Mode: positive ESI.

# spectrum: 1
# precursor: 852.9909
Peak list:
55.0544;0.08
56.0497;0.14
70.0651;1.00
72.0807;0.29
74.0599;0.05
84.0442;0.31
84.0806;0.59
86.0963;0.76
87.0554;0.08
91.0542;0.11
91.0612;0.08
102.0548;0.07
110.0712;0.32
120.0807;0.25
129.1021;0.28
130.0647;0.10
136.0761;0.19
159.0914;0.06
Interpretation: Small ions: 159.0914 C10H11N2+, 136.0761 C8H10NO+, 130.0647 C9H8N+, 129.1021 C6H13N2O+, 120.0807 C8H10N+, 110.0712 C5H8N3+, 102.0548 C4H8NO2+, 91.0542 C7H7+, 87.0554 C3H7N2O+, 86.0963 C5H12N+, 84.0806 C5H10N+, 84.0442 C4H6NO+, 74.0599 C3H8NO+, 72.0807 C4H10N+, 70.0651 C4H8N+, 56.0497 C3H6N+, 55.0544 C4H7+. Possible markers: 136.0761 (tyrosine immonium), 120.0807 (phenylalanine immonium), 110.0712 (histidine immonium). Observed at 5.0 min.

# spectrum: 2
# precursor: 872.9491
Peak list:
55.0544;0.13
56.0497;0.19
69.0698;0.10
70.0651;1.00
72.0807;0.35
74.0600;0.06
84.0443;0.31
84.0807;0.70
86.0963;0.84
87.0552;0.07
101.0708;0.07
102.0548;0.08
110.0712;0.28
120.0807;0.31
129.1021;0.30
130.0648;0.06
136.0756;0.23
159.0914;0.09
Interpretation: Small ions: 159.0914 C10H11N2+, 136.0756 C8H10NO+, 130.0648 C9H8N+, 129.1021 C6H13N2O+, 120.0807 C8H10N+, 110.0712 C5H8N3+, 102.0548 C4H8NO2+, 101.0708 C4H9N2O+, 87.0552 C3H7N2O+, 86.0963 C5H12N+, 84.0807 C5H10N+, 84.0443 C4H6NO+, 74.0600 C3H8NO+, 72.0807 C4H10N+, 70.0651 C4H8N+, 69.0698 C5H9+, 56.0497 C3H6N+, 55.0544 C4H7+. Possible markers: 136.0756 (tyrosine immonium), 120.0807 (phenylalanine immonium), 110.0712 (histidine immonium). Observed at 5.0 min.

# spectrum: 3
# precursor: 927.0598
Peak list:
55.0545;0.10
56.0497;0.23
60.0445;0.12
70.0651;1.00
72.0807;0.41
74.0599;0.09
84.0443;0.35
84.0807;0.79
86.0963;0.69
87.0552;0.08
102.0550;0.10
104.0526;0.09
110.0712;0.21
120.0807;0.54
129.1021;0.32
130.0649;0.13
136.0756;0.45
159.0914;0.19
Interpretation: Small ions: 159.0914 C10H11N2+, 136.0756 C8H10NO+, 130.0649 C9H8N+, 129.1021 C6H13N2O+, 120.0807 C8H10N+, 110.0712 C5H8N3+, 102.0550 C4H8NO2+, 87.0552 C3H7N2O+, 86.0963 C5H12N+, 84.0807 C5H10N+, 84.0443 C4H6NO+, 74.0599 C3H8NO+, 72.0807 C4H10N+, 70.0651 C4H8N+, 60.0445 C2H6NO+, 56.0497 C3H6N+, 55.0545 C4H7+. Possible markers: 159.0914 (tryptophan immonium), 136.0756 (tyrosine immonium), 120.0807 (phenylalanine immonium). Observed at 5.0 min.

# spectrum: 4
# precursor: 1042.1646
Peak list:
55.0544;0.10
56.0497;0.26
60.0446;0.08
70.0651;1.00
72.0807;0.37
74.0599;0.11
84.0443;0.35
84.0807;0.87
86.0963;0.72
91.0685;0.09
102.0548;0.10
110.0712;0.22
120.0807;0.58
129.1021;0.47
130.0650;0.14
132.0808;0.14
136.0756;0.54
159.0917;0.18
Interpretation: Small ions: 159.0917 C10H11N2+, 136.0756 C8H10NO+, 132.0808 C9H10N+, 130.0650 C9H8N+, 129.1021 C6H13N2O+, 120.0807 C8H10N+, 110.0712 C5H8N3+, 102.0548 C4H8NO2+, 86.0963 C5H12N+, 84.0807 C5H10N+, 84.0443 C4H6NO+, 74.0599 C3H8NO+, 72.0807 C4H10N+, 70.0651 C4H8N+, 60.0446 C2H6NO+, 56.0497 C3H6N+, 55.0544 C4H7+. Possible markers: 159.0917 (tryptophan immonium), 136.0756 (tyrosine immonium), 120.0807 (phenylalanine immonium). Observed at 5.0 min.

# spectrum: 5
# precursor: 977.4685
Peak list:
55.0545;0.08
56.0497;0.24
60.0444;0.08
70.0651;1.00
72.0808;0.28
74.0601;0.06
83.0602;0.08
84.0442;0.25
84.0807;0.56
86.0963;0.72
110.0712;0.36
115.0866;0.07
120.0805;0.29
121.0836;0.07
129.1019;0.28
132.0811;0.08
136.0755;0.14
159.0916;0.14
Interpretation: Small ions: 159.0916 C10H11N2+, 136.0755 C8H10NO+, 132.0811 C9H10N+, 129.1019 C6H13N2O+, 120.0805 C8H10N+, 115.0866 C5H11N2O+, 110.0712 C5H8N3+, 86.0963 C5H12N+, 84.0807 C5H10N+, 84.0442 C4H6NO+, 83.0602 C4H7N2+, 74.0601 C3H8NO+, 72.0808 C4H10N+, 70.0651 C4H8N+, 60.0444 C2H6NO+, 56.0497 C3H6N+, 55.0545 C4H7+. Possible markers: 120.0805 (phenylalanine immonium), 110.0712 (histidine immonium), 86.0963 (leucine or isoleucine immonium). Observed at 5.1 min.

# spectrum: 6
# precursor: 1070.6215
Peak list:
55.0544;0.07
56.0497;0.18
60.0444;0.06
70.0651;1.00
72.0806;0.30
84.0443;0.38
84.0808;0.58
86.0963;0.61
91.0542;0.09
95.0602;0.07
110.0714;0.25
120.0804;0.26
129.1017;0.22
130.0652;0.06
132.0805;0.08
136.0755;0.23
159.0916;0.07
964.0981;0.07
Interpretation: Small ions: 159.0916 C10H11N2+, 136.0755 C8H10NO+, 132.0805 C9H10N+, 130.0652 C9H8N+, 120.0804 C8H10N+, 110.0714 C5H8N3+, 95.0602 C5H7N2+, 91.0542 C7H7+, 86.0963 C5H12N+, 84.0808 C5H10N+, 84.0443 C4H6NO+, 72.0806 C4H10N+, 70.0651 C4H8N+, 60.0444 C2H6NO+, 56.0497 C3H6N+, 55.0544 C4H7+. Possible markers: 136.0755 (tyrosine immonium), 120.0804 (phenylalanine immonium), 110.0714 (histidine immonium). Observed at 5.1 min.

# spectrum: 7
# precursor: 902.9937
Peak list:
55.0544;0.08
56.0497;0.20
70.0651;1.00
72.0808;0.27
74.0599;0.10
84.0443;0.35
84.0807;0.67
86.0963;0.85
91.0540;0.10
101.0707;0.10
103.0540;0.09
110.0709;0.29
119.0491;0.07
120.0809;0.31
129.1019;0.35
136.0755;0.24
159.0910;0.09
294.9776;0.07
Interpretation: Small ions: 159.0910 C10H11N2+, 136.0755 C8H10NO+, 129.1019 C6H13N2O+, 120.0809 C8H10N+, 110.0709 C5H8N3+, 103.0540 C8H7+, 101.0707 C4H9N2O+, 91.0540 C7H7+, 86.0963 C5H12N+, 84.0807 C5H10N+, 84.0443 C4H6NO+, 74.0599 C3H8NO+, 72.0808 C4H10N+, 70.0651 C4H8N+, 56.0497 C3H6N+, 55.0544 C4H7+. Possible markers: 136.0755 (tyrosine immonium), 120.0809 (phenylalanine immonium), 110.0709 (histidine immonium). Observed at 5.2 min.

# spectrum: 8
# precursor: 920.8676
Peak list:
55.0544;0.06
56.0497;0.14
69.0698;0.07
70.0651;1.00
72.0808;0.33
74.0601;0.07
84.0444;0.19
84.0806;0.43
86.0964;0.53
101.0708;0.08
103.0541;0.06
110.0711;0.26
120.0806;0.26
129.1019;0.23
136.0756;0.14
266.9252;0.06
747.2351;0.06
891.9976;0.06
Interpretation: Small ions: 136.0756 C8H10NO+, 129.1019 C6H13N2O+, 120.0806 C8H10N+, 110.0711 C5H8N3+, 103.0541 C8H7+, 101.0708 C4H9N2O+, 86.0964 C5H12N+, 84.0806 C5H10N+, 84.0444 C4H6NO+, 74.0601 C3H8NO+, 72.0808 C4H10N+, 70.0651 C4H8N+, 69.0698 C5H9+, 56.0497 C3H6N+, 55.0544 C4H7+. Possible markers: 120.0806 (phenylalanine immonium), 110.0711 (histidine immonium), 86.0964 (leucine or isoleucine immonium). Observed at 5.2 min.

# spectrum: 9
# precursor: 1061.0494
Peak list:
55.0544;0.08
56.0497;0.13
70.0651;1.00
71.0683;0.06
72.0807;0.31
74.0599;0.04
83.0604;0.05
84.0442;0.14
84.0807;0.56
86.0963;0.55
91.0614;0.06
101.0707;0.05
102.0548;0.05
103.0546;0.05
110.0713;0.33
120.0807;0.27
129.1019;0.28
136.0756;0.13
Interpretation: Small ions: 136.0756 C8H10NO+, 129.1019 C6H13N2O+, 120.0807 C8H10N+, 110.0713 C5H8N3+, 101.0707 C4H9N2O+, 86.0963 C5H12N+, 84.0807 C5H10N+, 84.0442 C4H6NO+, 83.0604 C4H7N2+, 72.0807 C4H10N+, 70.0651 C4H8N+, 56.0497 C3H6N+, 55.0544 C4H7+. Possible markers: 120.0807 (phenylalanine immonium), 110.0713 (histidine immonium), 86.0963 (leucine or isoleucine immonium). Observed at 5.3 min.

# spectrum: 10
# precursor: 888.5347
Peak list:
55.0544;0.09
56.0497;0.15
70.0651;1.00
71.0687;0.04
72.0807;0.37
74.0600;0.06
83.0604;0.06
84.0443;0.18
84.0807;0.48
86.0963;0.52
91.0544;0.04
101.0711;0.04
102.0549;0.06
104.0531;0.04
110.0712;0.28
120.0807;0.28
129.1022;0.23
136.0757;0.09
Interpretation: Small ions: 136.0757 C8H10NO+, 129.1022 C6H13N2O+, 120.0807 C8H10N+, 110.0712 C5H8N3+, 102.0549 C4H8NO2+, 86.0963 C5H12N+, 84.0807 C5H10N+, 84.0443 C4H6NO+, 83.0604 C4H7N2+, 74.0600 C3H8NO+, 72.0807 C4H10N+, 70.0651 C4H8N+, 56.0497 C3H6N+, 55.0544 C4H7+. Possible markers: 120.0807 (phenylalanine immonium), 110.0712 (histidine immonium), 86.0963 (leucine or isoleucine immonium). Observed at 5.3 min.

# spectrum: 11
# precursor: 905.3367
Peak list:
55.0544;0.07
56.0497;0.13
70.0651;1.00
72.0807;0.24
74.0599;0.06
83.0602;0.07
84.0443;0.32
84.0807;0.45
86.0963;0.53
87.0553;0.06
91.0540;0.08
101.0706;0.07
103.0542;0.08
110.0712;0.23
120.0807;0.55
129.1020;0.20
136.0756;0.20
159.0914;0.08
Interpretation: Small ions: 159.0914 C10H11N2+, 136.0756 C8H10NO+, 129.1020 C6H13N2O+, 120.0807 C8H10N+, 110.0712 C5H8N3+, 103.0542 C8H7+, 101.0706 C4H9N2O+, 91.0540 C7H7+, 87.0553 C3H7N2O+, 86.0963 C5H12N+, 84.0807 C5H10N+, 84.0443 C4H6NO+, 83.0602 C4H7N2+, 74.0599 C3H8NO+, 72.0807 C4H10N+, 70.0651 C4H8N+, 56.0497 C3H6N+, 55.0544 C4H7+. Possible markers: 136.0756 (tyrosine immonium), 120.0807 (phenylalanine immonium), 110.0712 (histidine immonium). Observed at 5.3 min.

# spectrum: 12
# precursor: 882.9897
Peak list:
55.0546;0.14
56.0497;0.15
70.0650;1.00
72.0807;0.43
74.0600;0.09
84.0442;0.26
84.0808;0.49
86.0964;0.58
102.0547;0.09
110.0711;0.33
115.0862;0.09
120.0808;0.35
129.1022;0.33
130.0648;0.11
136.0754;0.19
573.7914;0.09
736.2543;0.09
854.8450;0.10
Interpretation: Small ions: 136.0754 C8H10NO+, 130.0648 C9H8N+, 129.1022 C6H13N2O+, 120.0808 C8H10N+, 115.0862 C5H11N2O+, 110.0711 C5H8N3+, 102.0547 C4H8NO2+, 86.0964 C5H12N+, 84.0808 C5H10N+, 84.0442 C4H6NO+, 74.0600 C3H8NO+, 72.0807 C4H10N+, 70.0650 C4H8N+, 56.0497 C3H6N+, 55.0546 C4H7+. Possible markers: 136.0754 (tyrosine immonium), 120.0808 (phenylalanine immonium), 110.0711 (histidine immonium). Observed at 5.3 min.

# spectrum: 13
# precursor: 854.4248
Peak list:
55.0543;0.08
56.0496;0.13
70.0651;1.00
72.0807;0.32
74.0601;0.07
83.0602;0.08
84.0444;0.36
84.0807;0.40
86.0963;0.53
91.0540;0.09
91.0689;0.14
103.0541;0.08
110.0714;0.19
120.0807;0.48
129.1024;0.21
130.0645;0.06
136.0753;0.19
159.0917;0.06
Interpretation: Small ions: 159.0917 C10H11N2+, 136.0753 C8H10NO+, 130.0645 C9H8N+, 129.1024 C6H13N2O+, 120.0807 C8H10N+, 110.0714 C5H8N3+, 103.0541 C8H7+, 91.0540 C7H7+, 86.0963 C5H12N+, 84.0807 C5H10N+, 84.0444 C4H6NO+, 83.0602 C4H7N2+, 74.0601 C3H8NO+, 72.0807 C4H10N+, 70.0651 C4H8N+, 56.0496 C3H6N+, 55.0543 C4H7+. Possible markers: 136.0753 (tyrosine immonium), 120.0807 (phenylalanine immonium), 110.0714 (histidine immonium). Observed at 5.4 min.

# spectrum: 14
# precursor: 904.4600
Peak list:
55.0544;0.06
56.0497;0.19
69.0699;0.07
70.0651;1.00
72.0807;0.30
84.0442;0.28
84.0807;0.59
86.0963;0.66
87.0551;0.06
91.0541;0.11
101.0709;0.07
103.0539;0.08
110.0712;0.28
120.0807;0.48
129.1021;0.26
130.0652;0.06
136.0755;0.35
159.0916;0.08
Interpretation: Small ions: 159.0916 C10H11N2+, 136.0755 C8H10NO+, 130.0652 C9H8N+, 129.1021 C6H13N2O+, 120.0807 C8H10N+, 110.0712 C5H8N3+, 103.0539 C8H7+, 101.0709 C4H9N2O+, 91.0541 C7H7+, 87.0551 C3H7N2O+, 86.0963 C5H12N+, 84.0807 C5H10N+, 84.0442 C4H6NO+, 72.0807 C4H10N+, 70.0651 C4H8N+, 69.0699 C5H9+, 56.0497 C3H6N+, 55.0544 C4H7+. Possible markers: 136.0755 (tyrosine immonium), 120.0807 (phenylalanine immonium), 110.0712 (histidine immonium). Observed at 5.4 min.

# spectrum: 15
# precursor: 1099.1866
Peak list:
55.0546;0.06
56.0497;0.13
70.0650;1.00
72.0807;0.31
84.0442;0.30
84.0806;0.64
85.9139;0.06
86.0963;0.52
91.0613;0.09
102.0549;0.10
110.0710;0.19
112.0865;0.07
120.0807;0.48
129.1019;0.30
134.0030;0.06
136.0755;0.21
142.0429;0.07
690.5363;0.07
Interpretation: Small ions: 136.0755 C8H10NO+, 129.1019 C6H13N2O+, 120.0807 C8H10N+, 112.0865 C5H10N3+, 110.0710 C5H8N3+, 102.0549 C4H8NO2+, 86.0963 C5H12N+, 84.0806 C5H10N+, 84.0442 C4H6NO+, 72.0807 C4H10N+, 70.0650 C4H8N+, 56.0497 C3H6N+, 55.0546 C4H7+. Possible markers: 136.0755 (tyrosine immonium), 120.0807 (phenylalanine immonium), 110.0710 (histidine immonium). Observed at 5.4 min.

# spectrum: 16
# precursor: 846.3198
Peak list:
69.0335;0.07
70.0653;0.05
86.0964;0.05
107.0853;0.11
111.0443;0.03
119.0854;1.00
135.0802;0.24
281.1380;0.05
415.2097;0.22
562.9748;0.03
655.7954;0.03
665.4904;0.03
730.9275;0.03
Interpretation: Small ions: 135.0802 C9H11O+, 119.0854 C9H11+, 107.0853 C8H11+, 69.0335 C4H5O+. Observed at 6.7 min.

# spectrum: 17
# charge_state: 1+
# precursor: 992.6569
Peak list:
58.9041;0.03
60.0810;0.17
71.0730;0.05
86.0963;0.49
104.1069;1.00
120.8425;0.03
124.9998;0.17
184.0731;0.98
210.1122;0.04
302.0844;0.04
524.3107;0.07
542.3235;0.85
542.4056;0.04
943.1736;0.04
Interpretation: Small ions: 104.1069 C5H14NO+, 86.0963 C5H12N+, 60.0810 C3H10N+. Possible markers: 104.1069 (choline). Observed at 7.0 min.

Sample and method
Species: Mus musculus
Mass spectrometer: Q Exactive
Genotype: Baat knockout
Material: liver
Extract: 70% methanol
Title: BAAT knockout mouse metabolome
